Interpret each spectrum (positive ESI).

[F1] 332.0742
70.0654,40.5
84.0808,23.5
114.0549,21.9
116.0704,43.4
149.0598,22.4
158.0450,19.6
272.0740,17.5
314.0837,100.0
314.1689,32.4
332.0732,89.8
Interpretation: Small ions: 116.0704 C5H10NO2+, 114.0549 C5H8NO2+, 84.0808 C5H10N+, 70.0654 C4H8N+. Possible markers: 84.0808 (lysine or pipecolate immonium), 70.0654 (proline immonium). RT = 0.4 min

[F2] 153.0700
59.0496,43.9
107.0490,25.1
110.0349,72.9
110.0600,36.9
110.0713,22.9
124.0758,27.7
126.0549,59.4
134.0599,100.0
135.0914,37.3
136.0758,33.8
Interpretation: Small ions: 59.0496 C3H7O+. RT = 0.4 min

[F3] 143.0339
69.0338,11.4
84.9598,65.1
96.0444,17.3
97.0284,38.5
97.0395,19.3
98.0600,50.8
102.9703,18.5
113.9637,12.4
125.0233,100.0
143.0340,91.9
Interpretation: Likely formula C6H6O4 ([M+H]+, ion C6H7O4+). RT = 0.4 min

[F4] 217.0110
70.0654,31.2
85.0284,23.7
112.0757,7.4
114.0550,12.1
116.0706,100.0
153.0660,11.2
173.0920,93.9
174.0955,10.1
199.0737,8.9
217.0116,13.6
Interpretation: No confident match or formula. RT = 0.4 min

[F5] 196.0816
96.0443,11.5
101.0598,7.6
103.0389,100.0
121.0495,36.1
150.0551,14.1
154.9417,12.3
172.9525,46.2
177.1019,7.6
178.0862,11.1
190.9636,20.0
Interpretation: Best ion formula, uncertain: C6H14NO6+. (p = 0.83). RT = 0.4 min.
Peak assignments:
  121.0495: C4H9O4+ (loss of C2H5NO2)
  103.0389: C4H7O3+ (loss of C2H7NO3)
  101.0598: C5H9O2+ (loss of CH5NO4)
  96.0443: C5H6NO+

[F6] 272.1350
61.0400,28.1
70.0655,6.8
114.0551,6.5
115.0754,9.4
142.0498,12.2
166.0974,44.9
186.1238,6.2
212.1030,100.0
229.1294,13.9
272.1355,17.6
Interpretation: Likely formula C10H17N5O4 ([M+H]+, ion C10H18N5O4+). (p = 0.85). RT = 0.4 min.
Peak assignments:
  272.1355: C10H18N5O4+ (precursor)
  229.1294: C9H17N4O3+ (loss of HNCO)
  212.1030: C9H14N3O3+ (loss of CH4N2O)
  186.1238: C8H16N3O2+ (loss of C2H2N2O2)
  166.0974: C8H12N3O+
  142.0498: C6H8NO3+
  115.0754: C6H11O2+
  114.0551: C5H8NO2+
  70.0655: C4H8N+

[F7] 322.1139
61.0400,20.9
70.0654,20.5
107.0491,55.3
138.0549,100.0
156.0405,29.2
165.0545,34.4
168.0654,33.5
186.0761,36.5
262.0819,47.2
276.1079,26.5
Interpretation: Best ion formula, uncertain: C12H20NO9+. (p = 0.61). RT = 0.4 min.
Peak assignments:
  276.1079: C11H18NO7+ (loss of CH2O2)
  186.0761: C8H12NO4+
  168.0654: C8H10NO3+
  165.0545: C9H9O3+
  138.0549: C7H8NO2+
  107.0491: C7H7O+
  70.0654: C4H8N+

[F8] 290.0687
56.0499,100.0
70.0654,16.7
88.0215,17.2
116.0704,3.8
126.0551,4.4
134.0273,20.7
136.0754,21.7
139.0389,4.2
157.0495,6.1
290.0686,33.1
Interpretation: Best ion formula, uncertain: C11H16NO6S+. This ion alone may not settle the call. (p = 0.63). RT = 0.6 min.
Peak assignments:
  290.0686: C11H16NO6S+ (precursor)
  157.0495: C7H9O4+
  139.0389: C7H7O3+
  136.0754: C8H10NO+
  134.0273: C4H8NO2S+
  126.0551: C6H8NO2+
  88.0215: C3H6NS+
  70.0654: C4H8N+
  56.0499: C3H6N+

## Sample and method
Source: Homo sapiens
Acquired on: Q Exactive
Sample metadata: time: 16:00 h; material: saliva; extract: 80% methanol
Project: SEED - Saliva Dataset
Repository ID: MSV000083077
